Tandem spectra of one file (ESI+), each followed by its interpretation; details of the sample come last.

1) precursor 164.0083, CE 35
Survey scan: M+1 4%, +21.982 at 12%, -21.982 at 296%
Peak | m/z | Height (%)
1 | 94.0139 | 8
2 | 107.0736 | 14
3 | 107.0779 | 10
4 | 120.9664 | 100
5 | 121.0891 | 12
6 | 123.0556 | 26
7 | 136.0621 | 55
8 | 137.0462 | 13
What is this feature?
Best structure, with high confidence: Ethanolamine phosphate, NCCOP(=O)(O)O (C2H8NO4P, [M+Na]+). Elutes at 560 s.

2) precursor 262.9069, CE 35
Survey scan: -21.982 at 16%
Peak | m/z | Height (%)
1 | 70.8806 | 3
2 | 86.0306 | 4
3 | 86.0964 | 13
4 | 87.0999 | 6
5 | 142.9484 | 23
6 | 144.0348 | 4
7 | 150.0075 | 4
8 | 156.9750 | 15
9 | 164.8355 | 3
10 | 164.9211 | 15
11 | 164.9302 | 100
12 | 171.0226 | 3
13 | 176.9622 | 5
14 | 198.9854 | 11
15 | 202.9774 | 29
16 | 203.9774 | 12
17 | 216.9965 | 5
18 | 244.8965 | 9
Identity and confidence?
Reads as inorganic or metal-containing ion. Elutes at 567 s.

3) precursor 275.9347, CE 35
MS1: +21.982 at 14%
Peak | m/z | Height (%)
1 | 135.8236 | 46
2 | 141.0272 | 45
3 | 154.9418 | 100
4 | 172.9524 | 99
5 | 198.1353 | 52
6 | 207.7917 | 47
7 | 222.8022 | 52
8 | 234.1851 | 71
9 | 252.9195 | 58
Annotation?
Reads as inorganic or metal-containing ion. Elutes at 581 s.

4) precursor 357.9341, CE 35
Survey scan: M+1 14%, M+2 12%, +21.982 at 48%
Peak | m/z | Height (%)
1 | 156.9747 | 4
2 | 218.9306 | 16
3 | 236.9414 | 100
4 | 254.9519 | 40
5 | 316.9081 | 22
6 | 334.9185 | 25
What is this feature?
Reads as inorganic or metal-containing ion. Elutes at 584 s.

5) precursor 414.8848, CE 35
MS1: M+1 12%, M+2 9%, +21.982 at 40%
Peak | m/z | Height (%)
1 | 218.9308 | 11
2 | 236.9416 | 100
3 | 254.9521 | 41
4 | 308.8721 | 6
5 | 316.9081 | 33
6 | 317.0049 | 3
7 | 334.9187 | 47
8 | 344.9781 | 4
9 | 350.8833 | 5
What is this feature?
Reads as inorganic or metal-containing ion. Elutes at 587 s.

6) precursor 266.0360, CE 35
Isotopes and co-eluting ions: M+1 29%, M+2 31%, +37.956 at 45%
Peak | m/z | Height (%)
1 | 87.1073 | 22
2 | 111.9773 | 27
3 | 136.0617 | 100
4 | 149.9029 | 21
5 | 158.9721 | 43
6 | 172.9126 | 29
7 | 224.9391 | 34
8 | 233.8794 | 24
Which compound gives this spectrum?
Reads as inorganic or metal-containing ion. Elutes at 594 s.

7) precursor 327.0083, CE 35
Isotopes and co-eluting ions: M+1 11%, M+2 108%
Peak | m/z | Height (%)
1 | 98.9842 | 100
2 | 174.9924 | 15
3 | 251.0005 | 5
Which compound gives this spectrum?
Best ion formula, uncertain: C9H19Cl3O4P+. Elutes at 627 s.
Candidates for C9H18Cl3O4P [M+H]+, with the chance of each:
Tris(2-chloropropyl) phosphate, CC(Cl)COP(=O)(OCC(C)Cl)OCC(C)Cl 0.19
Tris(1-chloro-2-propyl)phosphate, CC(CCl)OP(=O)(OC(C)CCl)OC(C)CCl 0.17
bis(1-chloropropan-2-yl) 2-chloropropyl phosphate, CC(Cl)COP(=O)(OC(C)CCl)OC(C)CCl 0.06
1-chloropropan-2-yl bis(2-chloropropyl) phosphate, CC(Cl)COP(=O)(OCC(C)Cl)OC(C)CCl 0.04
Tris(3-chloropropyl) phosphate, O=P(OCCCCl)(OCCCCl)OCCCCl 0.04
something else 0.50

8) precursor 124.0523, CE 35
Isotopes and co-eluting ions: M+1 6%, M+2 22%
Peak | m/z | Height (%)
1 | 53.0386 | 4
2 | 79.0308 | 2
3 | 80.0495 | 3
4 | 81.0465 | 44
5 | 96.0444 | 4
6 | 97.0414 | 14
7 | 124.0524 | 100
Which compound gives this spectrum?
Losses from the precursor: HCN to 97.0414, HNCO to 81.0465. Low-mass fragments fit 96.0444 C5H6NO+, 80.0495 C5H6N+, 53.0386 C4H5+. Candidate ion formulas, none certain: C3H11NO2P+, score 0.10. Elutes at 635 s.

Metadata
Organism or sample type: Homo sapiens
MS platform: Thermo Orbitrap Fusion Lumos Tribrid
Sample: method: HILIC positive mode; material: pre-infusion CD19 CAR-T cells; clinical group: leukemia; sample source: CAR-T cells; outcome: Short term responders
Data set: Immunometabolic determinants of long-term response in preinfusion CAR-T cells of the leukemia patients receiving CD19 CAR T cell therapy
